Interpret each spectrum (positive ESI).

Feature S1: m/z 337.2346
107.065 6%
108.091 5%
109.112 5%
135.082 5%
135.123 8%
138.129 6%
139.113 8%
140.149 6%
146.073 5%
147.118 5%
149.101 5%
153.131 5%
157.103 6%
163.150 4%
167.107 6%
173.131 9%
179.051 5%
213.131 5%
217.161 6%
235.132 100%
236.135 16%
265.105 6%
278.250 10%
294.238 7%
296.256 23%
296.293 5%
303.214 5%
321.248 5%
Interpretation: Best ion formula, uncertain: C18H34NaO4+. A better scan would help confirm this. (p = 0.84). It comes off at 384 s.
Fragment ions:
235.132 C12H20NaO3+
167.107 C10H15O2+
157.103 C12H13+
147.118 C11H15+
139.113 C9H15O+
135.082 C9H11O+

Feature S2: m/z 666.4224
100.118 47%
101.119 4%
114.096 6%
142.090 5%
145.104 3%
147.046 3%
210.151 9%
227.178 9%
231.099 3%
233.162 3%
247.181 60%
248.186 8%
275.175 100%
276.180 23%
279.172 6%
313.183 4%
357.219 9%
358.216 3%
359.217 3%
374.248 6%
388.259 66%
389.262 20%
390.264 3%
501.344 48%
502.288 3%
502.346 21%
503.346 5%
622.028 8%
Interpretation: C37H56N5O6+; most likely C37H55N5O6 as [M+H]+. No structure assigned. (p = 0.80). It comes off at 268 s.
Fragment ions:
501.344 C28H45N4O4+
388.259 C17H34N5O5+
357.219 C21H29N2O3+
279.172 C15H23N2O3+
247.181 C15H23N2O+
227.178 C12H23N2O2+
210.151 C12H20NO2+

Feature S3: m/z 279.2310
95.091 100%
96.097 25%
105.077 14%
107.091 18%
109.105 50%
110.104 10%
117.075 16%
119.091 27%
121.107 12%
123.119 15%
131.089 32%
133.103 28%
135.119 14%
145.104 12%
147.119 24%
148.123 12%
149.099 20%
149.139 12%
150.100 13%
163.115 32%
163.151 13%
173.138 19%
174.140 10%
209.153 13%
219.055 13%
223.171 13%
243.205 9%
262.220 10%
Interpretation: Ion formula C18H31O2+; adduct and structure open. Some main peaks are unassigned, so the spectrum may be mixed. It comes off at 360 s.

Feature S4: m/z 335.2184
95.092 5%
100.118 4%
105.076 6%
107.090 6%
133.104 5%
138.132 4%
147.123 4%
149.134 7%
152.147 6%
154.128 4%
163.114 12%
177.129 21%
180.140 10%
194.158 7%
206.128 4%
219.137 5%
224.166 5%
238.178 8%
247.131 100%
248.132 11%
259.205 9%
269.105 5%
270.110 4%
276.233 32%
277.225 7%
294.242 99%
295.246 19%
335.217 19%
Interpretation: A weak lead: FA 18:2;O2, C18H32O4, [M+Na]+. Some main peaks are unassigned, so the spectrum may be mixed. It comes off at 369 s.

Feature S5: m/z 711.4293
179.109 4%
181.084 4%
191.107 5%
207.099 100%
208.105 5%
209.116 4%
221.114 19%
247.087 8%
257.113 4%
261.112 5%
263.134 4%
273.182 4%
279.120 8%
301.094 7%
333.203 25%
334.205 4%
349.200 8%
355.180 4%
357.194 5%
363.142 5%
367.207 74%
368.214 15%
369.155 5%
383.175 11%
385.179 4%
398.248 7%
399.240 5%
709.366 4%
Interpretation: Best ion formula, uncertain: C36H64NaO12+. (p = 0.63). It comes off at 319 s.
Fragment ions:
357.194 C18H29O7+
349.200 C18H30NaO5+
301.094 C13H17O8+
261.112 C13H18NaO4+
221.114 C11H18NaO3+
209.116 C10H18NaO3+
207.099 C10H16NaO3+
191.107 C12H15O2+

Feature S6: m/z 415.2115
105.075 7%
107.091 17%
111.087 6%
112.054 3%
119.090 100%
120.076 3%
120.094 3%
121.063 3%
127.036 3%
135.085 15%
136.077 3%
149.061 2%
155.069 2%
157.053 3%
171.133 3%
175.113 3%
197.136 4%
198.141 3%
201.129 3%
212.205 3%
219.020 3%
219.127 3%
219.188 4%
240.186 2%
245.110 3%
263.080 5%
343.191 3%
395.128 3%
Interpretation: C24H31O6+; most likely C24H30O6 as [M+H]+. No structure assigned. Some main peaks are unassigned, so the spectrum may be mixed. It comes off at 326 s.

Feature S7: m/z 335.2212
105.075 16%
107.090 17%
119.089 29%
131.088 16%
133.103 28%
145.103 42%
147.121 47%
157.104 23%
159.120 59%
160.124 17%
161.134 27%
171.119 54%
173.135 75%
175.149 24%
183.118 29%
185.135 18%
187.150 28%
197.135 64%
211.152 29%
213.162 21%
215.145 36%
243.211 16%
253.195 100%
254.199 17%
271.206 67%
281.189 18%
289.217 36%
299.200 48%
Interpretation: Ion formula C20H31O4+; adduct and structure open. A better scan would help confirm this. It comes off at 269 s.

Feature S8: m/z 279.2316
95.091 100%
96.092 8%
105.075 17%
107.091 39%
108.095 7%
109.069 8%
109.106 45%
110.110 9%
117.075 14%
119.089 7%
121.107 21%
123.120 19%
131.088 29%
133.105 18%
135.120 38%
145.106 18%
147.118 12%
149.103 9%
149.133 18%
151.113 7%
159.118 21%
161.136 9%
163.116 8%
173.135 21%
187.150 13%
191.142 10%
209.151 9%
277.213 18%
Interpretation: Ion formula C18H31O2+; adduct and structure open. A better scan would help confirm this. Some main peaks are unassigned, so the spectrum may be mixed. It comes off at 371 s.

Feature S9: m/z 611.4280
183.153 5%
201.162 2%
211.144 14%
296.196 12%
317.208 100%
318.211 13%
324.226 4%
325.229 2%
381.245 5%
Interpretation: Best ion formula, uncertain: C36H60NaO6+. Another ion of the same compound would help confirm this. It comes off at 381 s.

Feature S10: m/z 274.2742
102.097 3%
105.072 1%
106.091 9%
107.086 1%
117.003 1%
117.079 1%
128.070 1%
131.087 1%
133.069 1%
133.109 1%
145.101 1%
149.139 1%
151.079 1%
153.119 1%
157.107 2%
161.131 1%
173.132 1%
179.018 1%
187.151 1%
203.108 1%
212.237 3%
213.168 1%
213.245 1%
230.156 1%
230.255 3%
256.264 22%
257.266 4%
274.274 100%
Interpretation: C16H36NO2+; most likely C16H35NO2 as [M+H]+. No structure assigned. A better scan would help confirm this. (p = 0.76). It comes off at 294 s.
Fragment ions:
274.274 C16H36NO2+ (precursor)
256.264 C16H34NO+
Structure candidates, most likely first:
Palmitic acid, CCCCCCCCCCCCCCCC(=O)O as [M+NH4]+, p=8%
Lauryldiethanolamine, CCCCCCCCCCCCN(CCO)CCO as [M+H]+, p=5%
none of these, p=87%

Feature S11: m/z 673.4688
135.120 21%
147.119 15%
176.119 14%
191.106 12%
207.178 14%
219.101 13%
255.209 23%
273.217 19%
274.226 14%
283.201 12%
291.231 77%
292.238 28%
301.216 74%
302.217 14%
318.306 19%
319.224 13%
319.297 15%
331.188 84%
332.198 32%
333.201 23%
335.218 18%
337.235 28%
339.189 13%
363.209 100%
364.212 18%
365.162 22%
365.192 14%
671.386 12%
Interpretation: Ion formula C40H65O8+; adduct and structure open. A better scan would help confirm this. It comes off at 333 s.

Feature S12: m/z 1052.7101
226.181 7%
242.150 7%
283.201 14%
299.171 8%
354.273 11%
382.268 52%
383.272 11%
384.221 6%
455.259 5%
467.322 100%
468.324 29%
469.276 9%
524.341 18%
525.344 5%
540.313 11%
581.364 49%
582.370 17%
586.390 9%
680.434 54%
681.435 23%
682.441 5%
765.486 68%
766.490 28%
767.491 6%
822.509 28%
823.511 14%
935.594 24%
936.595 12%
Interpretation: Tentatively CCCCCCCC(=O)NC(C)(CC)C(=O)NCC(=O)NC(C(=O)NC(C)(C)C(=O)NCC(=O)NCC(=O)NC(C(=O)NC(C)(C)C(=O)NCC(=O)NC(C(=O)NC(CO)CC(C)C)C(C)CC)C(C)C)C(C)C or a related isomer (C51H93N11O12, [M+H]+). (p = 0.52). It comes off at 380 s.
Fragment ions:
936.595 C44H78N11O11+
935.594 C45H79N10O11+
226.181 C13H24NO2+
Structure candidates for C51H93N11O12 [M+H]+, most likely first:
CCCCCCCC(=O)NC(C)(CC)C(=O)NCC(=O)NC(C(=O)NC(C)(C)C(=O)NCC(=O)NCC(=O)NC(C(=O)NC(C)(C)C(=O)NCC(=O)NC(C(=O)NC(CO)CC(C)C)C(C)CC)C(C)C)C(C)C, p=31%
Hypocrin NPDG G, CCCCCCCC(=O)NC(C)(C)C(=O)NCC(=O)NC(CC(C)C)C(=O)NC(C)(C)C(=O)NCC(=O)NCC(=O)NC(C(=O)NC(C)(C)C(=O)NCC(=O)NC(C(=O)NC(CO)CC(C)C)C(C)CC)C(C)C, p=4%
none of these, p=65%

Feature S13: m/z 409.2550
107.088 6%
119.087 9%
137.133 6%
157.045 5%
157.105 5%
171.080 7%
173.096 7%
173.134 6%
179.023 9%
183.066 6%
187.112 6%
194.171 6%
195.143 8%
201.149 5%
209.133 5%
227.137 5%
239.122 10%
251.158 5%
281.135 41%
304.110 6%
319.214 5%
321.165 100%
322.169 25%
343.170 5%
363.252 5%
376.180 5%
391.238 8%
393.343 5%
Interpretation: Best ion formula, uncertain: C21H38NaO6+. It comes off at 349 s.

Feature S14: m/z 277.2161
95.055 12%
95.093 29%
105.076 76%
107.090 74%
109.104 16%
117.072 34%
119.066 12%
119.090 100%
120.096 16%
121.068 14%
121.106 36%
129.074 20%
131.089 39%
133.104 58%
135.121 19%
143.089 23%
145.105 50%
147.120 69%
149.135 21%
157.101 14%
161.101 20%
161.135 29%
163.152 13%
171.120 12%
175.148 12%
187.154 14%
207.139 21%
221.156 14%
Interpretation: Ion formula C18H29O2+; adduct and structure open. A better scan would help confirm this. Some main peaks are unassigned, so the spectrum may be mixed. It comes off at 318 s.

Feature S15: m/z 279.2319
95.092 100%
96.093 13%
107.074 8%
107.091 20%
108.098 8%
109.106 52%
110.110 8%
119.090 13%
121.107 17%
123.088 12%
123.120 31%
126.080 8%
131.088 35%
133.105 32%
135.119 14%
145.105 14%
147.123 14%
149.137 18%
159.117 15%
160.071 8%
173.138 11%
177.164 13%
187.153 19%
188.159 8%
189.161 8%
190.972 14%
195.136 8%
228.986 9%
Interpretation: Best ion formula, uncertain: C18H31O2+. Some main peaks are unassigned, so the spectrum may be mixed. It comes off at 361 s.

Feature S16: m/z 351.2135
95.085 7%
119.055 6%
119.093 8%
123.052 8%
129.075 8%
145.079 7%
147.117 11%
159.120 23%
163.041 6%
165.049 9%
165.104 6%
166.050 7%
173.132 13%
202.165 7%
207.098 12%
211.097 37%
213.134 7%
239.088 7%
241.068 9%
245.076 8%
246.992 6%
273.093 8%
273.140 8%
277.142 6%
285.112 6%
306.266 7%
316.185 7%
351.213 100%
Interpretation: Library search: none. No confident formula. By mass alone: 147.117 C11H15+. It comes off at 313 s.

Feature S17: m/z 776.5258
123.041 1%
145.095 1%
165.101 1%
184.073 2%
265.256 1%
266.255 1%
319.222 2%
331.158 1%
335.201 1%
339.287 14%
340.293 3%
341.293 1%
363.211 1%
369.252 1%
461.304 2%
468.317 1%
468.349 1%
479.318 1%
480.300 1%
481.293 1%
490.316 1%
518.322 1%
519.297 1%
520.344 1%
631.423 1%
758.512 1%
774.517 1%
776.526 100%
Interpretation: C38H71N7NaO8+; most likely C38H71N7O8 as [M+Na]+. No structure assigned. Another ion of the same compound would help confirm this. (p = 0.72). It comes off at 360 s.
Fragment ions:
776.526 C38H71N7NaO8+ (precursor)
165.101 C7H14N2NaO+
123.041 C2H7N2O4+

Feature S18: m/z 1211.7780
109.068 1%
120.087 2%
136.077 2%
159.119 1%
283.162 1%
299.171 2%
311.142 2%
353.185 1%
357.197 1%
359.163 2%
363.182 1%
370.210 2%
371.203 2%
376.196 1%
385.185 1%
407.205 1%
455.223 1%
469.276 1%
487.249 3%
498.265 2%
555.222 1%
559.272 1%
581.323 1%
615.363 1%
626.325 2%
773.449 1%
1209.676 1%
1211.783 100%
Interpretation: Best ion formula, uncertain: C59H104N12NaO13+. Another ion of the same compound would help confirm this. (p = 0.70). It comes off at 384 s.
Fragment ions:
1211.783 C59H104N12NaO13+ (precursor)
136.077 C8H10NO+

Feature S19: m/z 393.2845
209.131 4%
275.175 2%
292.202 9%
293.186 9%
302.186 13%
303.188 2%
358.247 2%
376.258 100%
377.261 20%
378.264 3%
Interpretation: Best ion formula, uncertain: C21H37N4O3+. Another ion of the same compound would help confirm this. It comes off at 311 s.

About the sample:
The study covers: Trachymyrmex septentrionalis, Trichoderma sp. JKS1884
Acquired on: maXis
Sample metadata: treatment: Trichoderma sp. JKS1884; extract: dichloromethane:methanol 2:1; material: fungus garden; time: day 0
Project: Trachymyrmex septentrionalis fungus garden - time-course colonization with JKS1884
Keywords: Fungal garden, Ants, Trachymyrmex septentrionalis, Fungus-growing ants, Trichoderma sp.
